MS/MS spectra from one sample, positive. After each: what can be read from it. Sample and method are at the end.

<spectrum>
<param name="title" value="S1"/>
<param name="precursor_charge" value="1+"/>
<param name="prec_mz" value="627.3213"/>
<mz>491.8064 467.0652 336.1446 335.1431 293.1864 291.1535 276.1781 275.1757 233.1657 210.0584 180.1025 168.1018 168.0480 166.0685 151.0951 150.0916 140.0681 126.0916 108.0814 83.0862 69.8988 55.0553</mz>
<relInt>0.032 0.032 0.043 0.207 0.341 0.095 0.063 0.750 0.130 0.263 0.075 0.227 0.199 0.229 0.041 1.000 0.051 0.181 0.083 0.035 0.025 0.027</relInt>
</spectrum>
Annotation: C33H47N4O6S+; most likely C33H46N4O6S as [M+H]+. No structure assigned. Estimated probability 0.81. tR 4.6 min.
Peaks: 108.0814: C7H10N+; 126.0916: C7H12NO+; 150.0916: C9H12NO+; 166.0685: C9H12NS+; 168.0480: C8H10NOS+; 168.1018: C9H14NO2+; 180.1025: C10H14NO2+; 210.0584: C10H12NO2S+; 233.1657: C14H21N2O+; 275.1757: C16H23N2O2+; 291.1535: C16H23N2OS+; 293.1864: C16H25N2O3+

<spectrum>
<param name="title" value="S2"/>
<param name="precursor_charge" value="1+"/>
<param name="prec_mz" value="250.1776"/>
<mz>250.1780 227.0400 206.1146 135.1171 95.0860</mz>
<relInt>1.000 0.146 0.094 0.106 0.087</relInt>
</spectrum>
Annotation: Ion formula C13H25NNaO2+; adduct and structure open. Another ion of the same compound would help confirm this. tR 4.7 min.

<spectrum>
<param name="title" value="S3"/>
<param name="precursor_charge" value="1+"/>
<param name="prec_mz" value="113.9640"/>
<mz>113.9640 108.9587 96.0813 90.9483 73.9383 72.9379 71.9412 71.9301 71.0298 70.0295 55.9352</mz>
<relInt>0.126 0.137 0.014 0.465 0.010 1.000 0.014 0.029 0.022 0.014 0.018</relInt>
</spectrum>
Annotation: Likely iron adduct ion: FeC2H4NO+. Estimated probability 0.97. tR 4.8 min.

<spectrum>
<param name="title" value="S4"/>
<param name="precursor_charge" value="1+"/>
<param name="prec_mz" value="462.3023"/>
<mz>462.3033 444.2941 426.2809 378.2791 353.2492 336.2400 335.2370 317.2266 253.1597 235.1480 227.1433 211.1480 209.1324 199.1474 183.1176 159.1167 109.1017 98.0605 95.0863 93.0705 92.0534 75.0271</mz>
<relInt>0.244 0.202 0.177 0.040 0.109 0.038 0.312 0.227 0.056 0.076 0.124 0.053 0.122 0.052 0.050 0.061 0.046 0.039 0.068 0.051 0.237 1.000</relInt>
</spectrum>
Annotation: Tentatively CSCCNC(=O)CCC(C)C1CCC2C3C(=O)CC4CC(O)CCC4(C)C3CC(O)C12C (C27H45NO4S, [M+H-H2O]+). Estimated probability 0.56. tR 4.8 min.
Structure candidates for C27H45NO4S [M+H-H2O]+, most likely first: CSCCNC(=O)CCC(C)C1CCC2C3C(=O)CC4CC(O)CCC4(C)C3CC(O)C12C, p=0.56; none of these, p=0.44
Peaks: 75.0271: C3H7S+; 92.0534: C3H10NS+; 93.0705: C7H9+; 95.0863: C7H11+; 109.1017: C8H13+; 159.1167: C12H15+; 183.1176: C14H15+; 209.1324: C16H17+; 211.1480: C16H19+; 227.1433: C16H19O+; 235.1480: C18H19+; 253.1597: C18H21O+; 317.2266: C24H29+; 335.2370: C24H31O+; 353.2492: C24H33O2+; 444.2941: C27H42NO2S+; 462.3033: C27H44NO3S+ precursor

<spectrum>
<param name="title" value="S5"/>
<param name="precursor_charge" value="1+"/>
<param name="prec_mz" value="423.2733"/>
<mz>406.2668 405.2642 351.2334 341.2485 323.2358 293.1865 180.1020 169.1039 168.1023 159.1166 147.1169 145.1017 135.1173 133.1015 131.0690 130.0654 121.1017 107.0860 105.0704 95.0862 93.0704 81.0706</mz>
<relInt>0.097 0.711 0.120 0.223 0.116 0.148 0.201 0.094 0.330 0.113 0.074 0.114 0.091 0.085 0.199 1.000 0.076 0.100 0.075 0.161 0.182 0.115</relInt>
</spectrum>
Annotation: Ion formula C24H39O6+; adduct and structure open. This scan alone may not settle the call. tR 4.9 min.

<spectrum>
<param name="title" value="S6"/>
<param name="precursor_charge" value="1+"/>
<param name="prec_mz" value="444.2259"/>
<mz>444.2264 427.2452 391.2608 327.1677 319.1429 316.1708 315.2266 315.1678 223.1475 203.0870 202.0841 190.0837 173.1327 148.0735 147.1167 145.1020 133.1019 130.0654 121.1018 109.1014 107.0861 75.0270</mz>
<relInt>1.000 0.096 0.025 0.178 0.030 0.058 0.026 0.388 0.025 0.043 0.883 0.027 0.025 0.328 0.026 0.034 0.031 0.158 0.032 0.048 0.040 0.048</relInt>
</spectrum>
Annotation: Best ion formula, uncertain: C25H31N3NaO3+. Estimated probability 0.89. tR 4.9 min.
Peaks: 107.0861: C8H11+; 109.1014: C8H13+; 130.0654: C9H8N+; 148.0735: C7H11NNaO+; 202.0841: C10H13NNaO2+; 315.1678: C16H24N2NaO3+; 327.1677: C17H24N2NaO3+; 444.2264: C25H31N3NaO3+ precursor

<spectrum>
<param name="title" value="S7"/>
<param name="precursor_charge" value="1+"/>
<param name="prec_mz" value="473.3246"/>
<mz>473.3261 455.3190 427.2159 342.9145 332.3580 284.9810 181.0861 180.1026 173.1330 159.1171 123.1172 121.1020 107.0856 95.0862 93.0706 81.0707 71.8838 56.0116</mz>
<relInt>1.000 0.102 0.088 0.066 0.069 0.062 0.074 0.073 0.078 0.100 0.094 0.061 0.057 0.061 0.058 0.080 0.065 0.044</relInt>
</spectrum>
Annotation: Best ion formula, uncertain: C29H45O5+. This scan alone may not settle the call. Estimated probability 0.68. tR 4.9 min.
Peaks: 81.0707: C6H9+; 93.0706: C7H9+; 95.0862: C7H11+; 107.0856: C8H11+; 121.1020: C9H13+; 123.1172: C9H15+; 159.1171: C12H15+; 173.1330: C13H17+; 181.0861: C10H13O3+; 473.3261: C29H45O5+ precursor

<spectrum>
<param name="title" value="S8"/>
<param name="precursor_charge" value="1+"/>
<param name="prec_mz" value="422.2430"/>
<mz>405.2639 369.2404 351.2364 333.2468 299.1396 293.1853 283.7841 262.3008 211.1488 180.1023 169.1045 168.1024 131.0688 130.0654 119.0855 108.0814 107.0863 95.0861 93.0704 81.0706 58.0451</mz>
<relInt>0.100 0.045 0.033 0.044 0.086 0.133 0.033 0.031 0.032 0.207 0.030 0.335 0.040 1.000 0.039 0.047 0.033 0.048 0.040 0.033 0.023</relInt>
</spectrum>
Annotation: C25H32N3O3+; most likely C25H31N3O3 as [M+H]+. No structure assigned. Estimated probability 0.87. tR 4.9 min.
Peaks: 93.0704: C7H9+; 95.0861: C7H11+; 108.0814: C7H10N+; 130.0654: C9H8N+; 168.1024: C9H14NO2+; 180.1023: C10H14NO2+; 299.1396: C17H19N2O3+

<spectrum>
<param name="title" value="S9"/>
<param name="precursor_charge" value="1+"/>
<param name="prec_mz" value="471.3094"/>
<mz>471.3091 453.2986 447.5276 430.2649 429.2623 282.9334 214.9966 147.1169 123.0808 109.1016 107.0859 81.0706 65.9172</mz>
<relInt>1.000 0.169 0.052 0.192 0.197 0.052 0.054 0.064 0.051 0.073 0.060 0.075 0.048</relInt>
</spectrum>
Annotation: Best ion formula, uncertain: C27H44NaO5+. Estimated probability 0.71. tR 4.9 min.
Peaks: 81.0706: C6H9+; 107.0859: C8H11+; 109.1016: C8H13+; 123.0808: C8H11O+; 147.1169: C11H15+; 429.2623: C24H38NaO5+; 453.2986: C27H42NaO4+; 471.3091: C27H44NaO5+ precursor

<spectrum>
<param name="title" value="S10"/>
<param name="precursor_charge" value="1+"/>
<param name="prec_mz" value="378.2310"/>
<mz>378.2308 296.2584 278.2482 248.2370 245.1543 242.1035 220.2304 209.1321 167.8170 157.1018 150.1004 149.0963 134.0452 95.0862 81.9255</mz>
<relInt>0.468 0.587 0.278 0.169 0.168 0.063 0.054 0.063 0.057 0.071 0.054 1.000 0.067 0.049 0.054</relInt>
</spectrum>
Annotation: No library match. Tentative formulas, best first: C18H36NO5S+, score 0.62. The first would be C18H35NO5S as [M+H]+. Under C18H36NO5S+: fragment formulas: 296.2584 C18H34NO2+, 278.2482 C18H32NO+, 245.1543 C16H21O2+, 157.1018 C12H13+, 149.0963 C10H13O+, 134.0452 C4H8NO4+, 95.0862 C7H11+. tR 4.9 min.

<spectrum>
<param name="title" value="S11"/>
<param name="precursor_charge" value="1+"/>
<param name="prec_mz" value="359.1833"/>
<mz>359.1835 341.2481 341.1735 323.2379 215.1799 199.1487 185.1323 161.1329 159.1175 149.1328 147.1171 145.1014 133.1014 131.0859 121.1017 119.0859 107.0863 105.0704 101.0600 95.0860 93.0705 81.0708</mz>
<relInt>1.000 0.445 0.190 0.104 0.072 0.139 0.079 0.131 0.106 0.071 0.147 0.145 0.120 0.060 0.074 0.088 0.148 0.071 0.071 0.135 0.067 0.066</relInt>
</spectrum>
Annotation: C19H28NaO5+; most likely C19H28O5 as [M+Na]+. No structure assigned. Estimated probability 0.76. tR 4.9 min.
Peaks: 81.0708: C6H9+; 93.0705: C7H9+; 95.0860: C7H11+; 101.0600: C5H9O2+; 105.0704: C8H9+; 107.0863: C8H11+; 119.0859: C9H11+; 121.1017: C9H13+; 131.0859: C10H11+; 133.1014: C10H13+; 145.1014: C11H13+; 147.1171: C11H15+; 149.1328: C11H17+; 159.1175: C12H15+; 161.1329: C12H17+; 185.1323: C14H17+; 199.1487: C15H19+; 215.1799: C16H23+; 341.1735: C19H26NaO4+; 359.1835: C19H28NaO5+ precursor

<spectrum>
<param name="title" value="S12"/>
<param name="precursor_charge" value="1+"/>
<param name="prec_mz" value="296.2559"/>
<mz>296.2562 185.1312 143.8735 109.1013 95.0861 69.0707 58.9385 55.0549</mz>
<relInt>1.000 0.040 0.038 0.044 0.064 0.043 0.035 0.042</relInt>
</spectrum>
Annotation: Reads as inorganic or metal-containing ion. This scan alone may not settle the call. Estimated probability 0.78. tR 5.0 min.

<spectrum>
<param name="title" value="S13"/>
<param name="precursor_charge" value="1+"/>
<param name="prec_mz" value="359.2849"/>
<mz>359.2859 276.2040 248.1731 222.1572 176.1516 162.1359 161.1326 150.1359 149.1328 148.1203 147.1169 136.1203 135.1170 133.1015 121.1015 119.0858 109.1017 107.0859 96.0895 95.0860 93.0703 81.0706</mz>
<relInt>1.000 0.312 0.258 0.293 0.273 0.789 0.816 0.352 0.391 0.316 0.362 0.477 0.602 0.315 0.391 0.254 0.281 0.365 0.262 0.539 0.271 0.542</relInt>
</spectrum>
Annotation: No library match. Formula: undetermined. By mass alone: 149.1328 C11H17+, 147.1169 C11H15+, 135.1170 C10H15+, 133.1015 C10H13+, 121.1015 C9H13+, 119.0858 C9H11+, 109.1017 C8H13+, 107.0859 C8H11+, 95.0860 C7H11+, 93.0703 C7H9+, 81.0706 C6H9+. tR 5.0 min.

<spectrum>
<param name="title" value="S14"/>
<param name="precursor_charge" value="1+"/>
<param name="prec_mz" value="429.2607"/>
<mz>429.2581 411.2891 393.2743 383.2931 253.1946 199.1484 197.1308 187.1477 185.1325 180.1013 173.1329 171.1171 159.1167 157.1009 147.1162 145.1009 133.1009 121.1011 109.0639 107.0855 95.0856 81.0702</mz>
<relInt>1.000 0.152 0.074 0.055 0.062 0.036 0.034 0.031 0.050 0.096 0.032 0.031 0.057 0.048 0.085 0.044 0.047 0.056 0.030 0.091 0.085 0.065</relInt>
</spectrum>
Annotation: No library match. Formula: undetermined. By mass alone: 173.1329 C13H17+, 171.1171 C13H15+, 159.1167 C12H15+, 121.1011 C9H13+, 107.0855 C8H11+, 95.0856 C7H11+, 81.0702 C6H9+. tR 5.0 min.

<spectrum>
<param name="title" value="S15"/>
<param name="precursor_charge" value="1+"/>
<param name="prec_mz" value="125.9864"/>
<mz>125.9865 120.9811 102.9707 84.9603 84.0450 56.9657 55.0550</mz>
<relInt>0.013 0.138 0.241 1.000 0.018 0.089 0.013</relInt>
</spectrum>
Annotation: Likely calcium adduct ion: CaC3H4NO2+. Estimated probability 0.65. tR 5.0 min.

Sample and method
Organism or sample type: Rattus norvegicus
Acquired on: Q Exactive
Preparation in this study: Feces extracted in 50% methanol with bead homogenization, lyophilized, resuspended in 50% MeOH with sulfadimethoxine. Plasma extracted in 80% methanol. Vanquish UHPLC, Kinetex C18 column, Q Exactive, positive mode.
Material: feces
Latitude and longitude as deposited: 42.06 N, 87.67 W
Sleep: sleep deprivation
Strain: Sprague Dawley
Extract: methanol-water methanol-water (1:1)
Method: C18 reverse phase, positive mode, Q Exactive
Time: time point 3
Treatment: prebiotic diet (GOS and polydextrose)
Study: ONR Primary - Stool and Plasma
